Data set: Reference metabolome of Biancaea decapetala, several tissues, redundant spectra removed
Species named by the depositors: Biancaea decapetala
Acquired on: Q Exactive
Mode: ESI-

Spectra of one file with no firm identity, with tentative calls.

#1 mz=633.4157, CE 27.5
m/z 123.082 intensidad 14 "C8H11O-"; m/z 269.191 intensidad 9 "C19H25O-"; m/z 315.196 intensidad 100 "C20H27O3-"; m/z 316.199 intensidad 12
-> Best ion formula, uncertain: C40H57O6-.

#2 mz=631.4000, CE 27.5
m/z 123.082 intensidad 16 "C8H11O-"; m/z 269.191 intensidad 10 "C19H25O-"; m/z 271.206 intensidad 4 "C19H27O-"; m/z 315.196 intensidad 100 "C20H27O3-"; m/z 316.200 intensidad 8
-> Best ion formula, uncertain: C40H55O6-. Likely class: Prenol lipids.

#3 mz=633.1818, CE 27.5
m/z 119.050 intensidad 46 "C8H7O-"; m/z 121.030 intensidad 11 "C7H5O2-"; m/z 163.040 intensidad 100 "C9H7O3-"; m/z 164.044 intensidad 4; m/z 173.045 intensidad 11 "C7H9O5-"; m/z 191.056 intensidad 12 "C7H11O6-"; m/z 337.093 intensidad 44 "C16H17O8-"
-> Likely formula C30H34O15 ([M-H]-, ion C30H33O15-).

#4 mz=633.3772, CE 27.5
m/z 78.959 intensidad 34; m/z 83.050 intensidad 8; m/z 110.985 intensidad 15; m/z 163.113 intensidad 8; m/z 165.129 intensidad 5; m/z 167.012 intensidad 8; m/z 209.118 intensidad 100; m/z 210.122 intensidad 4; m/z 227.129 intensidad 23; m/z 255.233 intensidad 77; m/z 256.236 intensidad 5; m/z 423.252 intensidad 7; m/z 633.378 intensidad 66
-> Small ions: 163.113 C11H15O-, 83.050 C5H7O-.

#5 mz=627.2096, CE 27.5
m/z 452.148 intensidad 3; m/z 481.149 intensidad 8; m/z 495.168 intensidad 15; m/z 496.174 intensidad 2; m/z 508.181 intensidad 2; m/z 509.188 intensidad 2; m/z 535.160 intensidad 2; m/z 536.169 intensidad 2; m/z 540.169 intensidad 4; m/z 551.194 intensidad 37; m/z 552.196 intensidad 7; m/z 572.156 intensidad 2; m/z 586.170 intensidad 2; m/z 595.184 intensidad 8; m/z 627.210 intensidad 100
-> Precursor loses CH4O to 595.184, C5H8O4 to 495.168.

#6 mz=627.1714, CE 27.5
m/z 67.019 intensidad 5 "C4H3O-"; m/z 85.030 intensidad 7 "C4H5O2-"; m/z 87.009 intensidad 6 "C3H3O3-"; m/z 93.035 intensidad 23 "C6H5O-"; m/z 111.045 intensidad 5 "C6H7O2-"; m/z 119.050 intensidad 14 "C8H7O-"; m/z 163.040 intensidad 19 "C9H7O3-"; m/z 173.045 intensidad 100 "C7H9O5-"; m/z 191.056 intensidad 35 "C7H11O6-"; m/z 271.025 intensidad 6; m/z 272.028 intensidad 5; m/z 273.030 intensidad 6; m/z 299.019 intensidad 10; m/z 300.022 intensidad 9; m/z 301.027 intensidad 15; m/z 337.092 intensidad 35 "C16H17O8-"; m/z 464.086 intensidad 6; m/z 465.093 intensidad 5
-> Best ion formula, uncertain: C31H31O14-.

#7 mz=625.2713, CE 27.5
m/z 59.014 intensidad 16 "C2H3O2-"; m/z 71.014 intensidad 12 "C3H3O2-"; m/z 89.024 intensidad 10 "C3H5O3-"; m/z 101.025 intensidad 8 "C4H5O3-"; m/z 113.025 intensidad 4 "C5H5O3-"; m/z 165.128 intensidad 10 "C11H17O-"; m/z 183.139 intensidad 69 "C11H19O2-"; m/z 184.143 intensidad 3; m/z 227.129 intensidad 9 "C12H19O4-"; m/z 397.134 intensidad 4; m/z 625.271 intensidad 100 "C27H45O16- precursor"
-> Best ion formula, uncertain: C27H45O16-.

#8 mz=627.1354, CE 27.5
m/z 93.035 intensidad 10 "C6H5O-"; m/z 125.024 intensidad 14 "C6H5O3-"; m/z 137.025 intensidad 18 "C7H5O3-"; m/z 167.035 intensidad 18 "C8H7O4-"; m/z 173.046 intensidad 26 "C7H9O5-"; m/z 197.061 intensidad 14 "C13H9O2-"; m/z 215.071 intensidad 38 "C13H11O3-"; m/z 217.051 intensidad 14 "C12H9O4-"; m/z 225.055 intensidad 17 "C14H9O3-"; m/z 227.035 intensidad 11 "C13H7O4-"; m/z 241.050 intensidad 13 "C14H9O4-"; m/z 243.066 intensidad 50 "C14H11O4-"; m/z 287.056 intensidad 19 "C15H11O6-"; m/z 315.051 intensidad 24 "C16H11O7-"; m/z 409.093 intensidad 28 "C22H17O8-"; m/z 453.083 intensidad 100 "C23H17O10-"; m/z 454.085 intensidad 12; m/z 627.134 intensidad 29 "C30H27O15- precursor"
-> Tentatively O=C(C=Cc1cc(O)c(O)c2c(=O)c(O)cc(C3Oc4cc(O)cc(O)c4CC3O)cc12)OC1CC(O)(C(=O)O)CC(O)C1O or a related isomer (C30H28O15, [M-H]-).
Possible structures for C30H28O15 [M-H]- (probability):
  0.18 O=C(C=Cc1cc(O)c(O)c2c(=O)c(O)cc(C3Oc4cc(O)cc(O)c4CC3O)cc12)OC1CC(O)(C(=O)O)CC(O)C1O
  0.82 none of these

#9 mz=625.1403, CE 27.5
m/z 151.004 intensidad 8; m/z 243.030 intensidad 4 "C13H7O5-"; m/z 271.025 intensidad 51; m/z 272.028 intensidad 4; m/z 299.020 intensidad 100; m/z 300.026 intensidad 16; m/z 301.035 intensidad 43 "C15H9O7-"; m/z 462.080 intensidad 23 "C21H18O12-•"; m/z 463.088 intensidad 31 "C21H19O12-"; m/z 625.141 intensidad 78 "C27H29O17- precursor"
-> Tentatively q-Gal-glu, O=c1c(OC2OC(CO)C(O)C(O)C2O)c(-c2ccc(O)c(O)c2)oc2cc(OC3OC(CO)C(O)C(O)C3O)cc(O)c12 or a related isomer (C27H30O17, [M-H]-). Likely class: Flavonoids.
Possible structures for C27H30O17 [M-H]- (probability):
  0.65 q-Gal-glu, O=c1c(OC2OC(CO)C(O)C(O)C2O)c(-c2ccc(O)c(O)c2)oc2cc(OC3OC(CO)C(O)C(O)C3O)cc(O)c12
  0.04 COC1OC(Oc2cc(O)c3c(=O)c(OC4OC(CO)C(O)C(O)C4O)c(-c4ccc(O)c(O)c4)oc3c2)C(O)C(O)C1O
  0.31 none of these

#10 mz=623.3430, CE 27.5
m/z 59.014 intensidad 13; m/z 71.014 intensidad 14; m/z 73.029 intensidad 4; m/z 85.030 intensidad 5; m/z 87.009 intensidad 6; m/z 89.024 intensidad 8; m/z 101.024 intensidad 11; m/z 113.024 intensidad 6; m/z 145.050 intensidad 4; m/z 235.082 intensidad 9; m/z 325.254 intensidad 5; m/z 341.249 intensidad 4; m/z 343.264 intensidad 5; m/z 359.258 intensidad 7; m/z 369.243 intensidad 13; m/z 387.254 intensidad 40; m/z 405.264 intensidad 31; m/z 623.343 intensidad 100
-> Small ions: 113.024 C5H5O3-, 101.024 C4H5O3-, 89.024 C3H5O3-, 87.009 C3H3O3-, 85.030 C4H5O2-, 73.029 C3H5O2-, 71.014 C3H3O2-, 59.014 C2H3O2-. Often a marker: 113.024 (hexuronic acid or hexose fragment), 89.024 (lactate); isomers are possible.

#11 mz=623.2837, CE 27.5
m/z 78.959 intensidad 94 "O3P-"; m/z 83.050 intensidad 6 "C5H7O-"; m/z 96.970 intensidad 9 "H2O4P-"; m/z 152.996 intensidad 56 "C3H6O5P-"; m/z 163.113 intensidad 6 "C11H15O-"; m/z 209.118 intensidad 100 "C12H17O3-"; m/z 210.122 intensidad 6; m/z 227.129 intensidad 9 "C12H19O4-"; m/z 363.121 intensidad 30 "C15H24O8P-"; m/z 381.131 intensidad 9; m/z 395.147 intensidad 9 "C16H28O9P-"; m/z 591.257 intensidad 52 "C27H44O12P- (loss of CH4O)"; m/z 592.262 intensidad 6; m/z 623.283 intensidad 39 "C28H48O13P- precursor"
-> Best ion formula, uncertain: C28H48O13P-.

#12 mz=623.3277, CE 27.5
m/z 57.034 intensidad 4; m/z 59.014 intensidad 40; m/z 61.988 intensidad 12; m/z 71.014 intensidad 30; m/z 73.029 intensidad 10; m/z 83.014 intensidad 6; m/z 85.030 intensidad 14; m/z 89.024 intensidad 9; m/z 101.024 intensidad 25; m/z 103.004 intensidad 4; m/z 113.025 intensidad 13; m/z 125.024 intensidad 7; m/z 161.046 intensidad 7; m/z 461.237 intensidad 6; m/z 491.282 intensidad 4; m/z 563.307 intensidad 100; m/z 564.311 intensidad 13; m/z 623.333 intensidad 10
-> Precursor loses C2H4O2 to 563.307. Small ions: 161.046 C6H9O5-, 125.024 C6H5O3-, 113.025 C5H5O3-, 101.024 C4H5O3-, 89.024 C3H5O3-, 85.030 C4H5O2-, 83.014 C4H3O2-, 73.029 C3H5O2-, 71.014 C3H3O2-, 59.014 C2H3O2-.

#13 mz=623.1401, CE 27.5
m/z 57.034 intensidad 8 "C3H5O-"; m/z 59.014 intensidad 8 "C2H3O2-"; m/z 71.014 intensidad 11 "C3H3O2-"; m/z 78.959 intensidad 26; m/z 85.030 intensidad 96 "C4H5O2-"; m/z 96.970 intensidad 54; m/z 111.009 intensidad 5 "C5H3O3-"; m/z 125.024 intensidad 5 "C6H5O3-"; m/z 129.020 intensidad 7 "C5H5O4-"; m/z 147.030 intensidad 11 "C5H7O5-"; m/z 191.020 intensidad 55 "C6H7O7-"; m/z 209.030 intensidad 100 "C6H9O8-"; m/z 267.064 intensidad 9; m/z 284.033 intensidad 14 "C15H8O6-•"; m/z 285.040 intensidad 50 "C15H9O6-"; m/z 355.067 intensidad 31 "C15H15O10-"; m/z 447.094 intensidad 8 "C21H19O11-"; m/z 461.071 intensidad 10
-> Best ion formula, uncertain: C31H27O14-.

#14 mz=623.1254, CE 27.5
m/z 133.029 intensidad 4 "C8H5O2-"; m/z 285.040 intensidad 100 "C15H9O6-"; m/z 286.044 intensidad 6; m/z 447.093 intensidad 10 "C21H19O11-"; m/z 461.072 intensidad 26 "C21H17O12-"; m/z 623.125 intensidad 24 "C27H27O17- precursor"
-> Tentatively Luteolin 7-glucuronide-3'-glucoside, O=C(O)C1OC(Oc2cc(O)c3c(=O)cc(-c4ccc(O)c(OC5OC(CO)C(O)C(O)C5O)c4)oc3c2)C(O)C(O)C1O or a related isomer (C27H28O17, [M-H]-). Likely class: Flavonoids.
Possible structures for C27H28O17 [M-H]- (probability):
  0.30 Luteolin 4'-glucoside 7-galacturonide, O=C(O)C1OC(Oc2cc(O)c3c(=O)cc(-c4ccc(OC5OC(CO)C(O)C(O)C5O)c(O)c4)oc3c2)C(O)C(O)C1O
  0.14 O=C(O)C1OC(Oc2cc(-c3cc(=O)c4c(O)cc(OC5OC(CO)C(O)C(O)C5O)cc4o3)ccc2O)C(O)C(O)C1O
  0.09 Luteolin 7-glucuronide-3'-glucoside, O=C(O)C1OC(Oc2cc(O)c3c(=O)cc(-c4ccc(O)c(OC5OC(CO)C(O)C(O)C5O)c4)oc3c2)C(O)C(O)C1O
  0.47 none of these

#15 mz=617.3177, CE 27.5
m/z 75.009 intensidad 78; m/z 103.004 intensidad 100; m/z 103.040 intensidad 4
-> Small ions: 103.004 C3H3O4-, 75.009 C2H3O3-.

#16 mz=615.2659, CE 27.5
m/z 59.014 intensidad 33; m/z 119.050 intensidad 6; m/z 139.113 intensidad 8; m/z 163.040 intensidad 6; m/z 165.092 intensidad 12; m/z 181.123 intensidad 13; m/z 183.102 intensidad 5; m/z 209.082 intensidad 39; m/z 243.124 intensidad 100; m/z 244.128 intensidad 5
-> Small ions: 139.113 C9H15O-, 59.014 C2H3O2-.

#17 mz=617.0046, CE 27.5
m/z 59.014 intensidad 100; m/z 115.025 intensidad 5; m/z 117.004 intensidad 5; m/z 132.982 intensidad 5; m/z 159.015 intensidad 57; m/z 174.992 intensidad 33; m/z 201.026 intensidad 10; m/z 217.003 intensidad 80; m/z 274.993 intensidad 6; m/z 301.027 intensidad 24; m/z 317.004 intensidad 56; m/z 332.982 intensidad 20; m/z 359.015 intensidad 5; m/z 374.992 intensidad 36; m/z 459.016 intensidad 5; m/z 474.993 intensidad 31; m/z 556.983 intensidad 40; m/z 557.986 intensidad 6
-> Precursor loses C2H4O2 to 556.983. Small ions: 59.014 C2H3O2-.

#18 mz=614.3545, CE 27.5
m/z 57.034 intensidad 9 "C3H5O-"; m/z 71.050 intensidad 21 "C4H7O-"; m/z 93.035 intensidad 11 "C6H5O-"; m/z 111.045 intensidad 8 "C6H7O2-"; m/z 143.108 intensidad 26 "C8H15O2-"; m/z 155.035 intensidad 9 "C7H7O4-"; m/z 167.144 intensidad 40 "C11H19O-"; m/z 173.045 intensidad 21 "C7H9O5-"; m/z 185.118 intensidad 10 "C10H17O3-"; m/z 211.134 intensidad 56 "C12H19O3-"; m/z 229.144 intensidad 46 "C12H21O4-"; m/z 272.187 intensidad 39 "C14H26NO4-"; m/z 281.212 intensidad 10 "C17H29O3-"; m/z 325.202 intensidad 6 "C18H29O5-"; m/z 326.235 intensidad 6 "C18H32NO4-"; m/z 440.302 intensidad 100 "C24H42NO6-"; m/z 441.305 intensidad 8; m/z 614.354 intensidad 80 "C31H52NO11- precursor"
-> Likely formula C31H53NO11 ([M-H]-, ion C31H52NO11-).

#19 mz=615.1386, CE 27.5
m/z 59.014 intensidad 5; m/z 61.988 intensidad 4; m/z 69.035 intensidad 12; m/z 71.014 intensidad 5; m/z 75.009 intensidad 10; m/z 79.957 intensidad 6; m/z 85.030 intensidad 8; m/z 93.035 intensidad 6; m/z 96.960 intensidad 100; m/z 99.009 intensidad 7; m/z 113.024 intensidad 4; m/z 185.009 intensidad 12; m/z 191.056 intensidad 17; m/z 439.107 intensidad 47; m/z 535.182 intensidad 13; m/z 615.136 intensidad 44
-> Precursor loses SO3 to 535.182, C6H8O6 to 439.107. Small ions: 99.009 C4H3O3-, 93.035 C6H5O-, 85.030 C4H5O2-, 75.009 C2H3O3-, 69.035 C4H5O-, 59.014 C2H3O2-.

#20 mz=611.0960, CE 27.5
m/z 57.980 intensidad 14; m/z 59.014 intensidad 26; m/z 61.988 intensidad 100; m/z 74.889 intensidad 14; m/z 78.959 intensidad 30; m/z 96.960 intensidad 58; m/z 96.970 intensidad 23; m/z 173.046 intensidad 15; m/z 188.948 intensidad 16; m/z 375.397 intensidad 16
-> Small ions: 173.046 C7H9O5-, 59.014 C2H3O2-.

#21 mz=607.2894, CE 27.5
m/z 61.988 intensidad 49; m/z 78.959 intensidad 100 "O3P-"; m/z 83.050 intensidad 7 "C5H7O-"; m/z 96.970 intensidad 12 "H2O4P-"; m/z 152.996 intensidad 73 "C3H6O5P-"; m/z 163.113 intensidad 5 "C11H15O-"; m/z 183.139 intensidad 5 "C11H19O2-"; m/z 209.118 intensidad 80 "C12H17O3-"; m/z 211.134 intensidad 54 "C12H19O3-"; m/z 227.129 intensidad 10 "C12H19O4-"; m/z 347.126 intensidad 15 "C15H24O7P-"; m/z 363.121 intensidad 26 "C15H24O8P-"; m/z 365.137 intensidad 5 "C15H26O8P-"; m/z 381.132 intensidad 8 "C15H26O9P-"; m/z 395.148 intensidad 19 "C16H28O9P-"; m/z 575.262 intensidad 64 "C27H44O11P- (loss of CH4O)"; m/z 576.266 intensidad 7; m/z 607.290 intensidad 26 "C28H48O12P- precursor"
-> Best ion formula, uncertain: C28H48O12P-.

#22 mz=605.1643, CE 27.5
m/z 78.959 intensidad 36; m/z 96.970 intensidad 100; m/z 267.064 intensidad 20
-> Tentative formulas, best first: C25H34O15P- (100% of fragment height). Top candidate: [M-H]- of C25H35O15P. If C25H34O15P-: fragment formulas: 267.064 C9H16O7P-, 96.970 H2O4P-, 78.959 O3P-.

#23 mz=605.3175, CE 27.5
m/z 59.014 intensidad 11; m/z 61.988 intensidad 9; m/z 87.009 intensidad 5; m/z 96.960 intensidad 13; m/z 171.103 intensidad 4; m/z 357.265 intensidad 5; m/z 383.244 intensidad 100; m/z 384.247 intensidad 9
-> Small ions: 87.009 C3H3O3-, 59.014 C2H3O2-.

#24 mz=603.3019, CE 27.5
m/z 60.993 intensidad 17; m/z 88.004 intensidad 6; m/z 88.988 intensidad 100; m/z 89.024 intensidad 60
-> Small ions: 89.024 C3H5O3-. Often a marker: 89.024 (lactate); isomers are possible. Tentative formulas, best first: C34H43N4O4S- (100% of fragment height).

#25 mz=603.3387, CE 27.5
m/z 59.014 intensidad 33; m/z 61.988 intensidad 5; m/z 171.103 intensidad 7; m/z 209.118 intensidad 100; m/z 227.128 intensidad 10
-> Small ions: 171.103 C9H15O3-, 59.014 C2H3O2-.
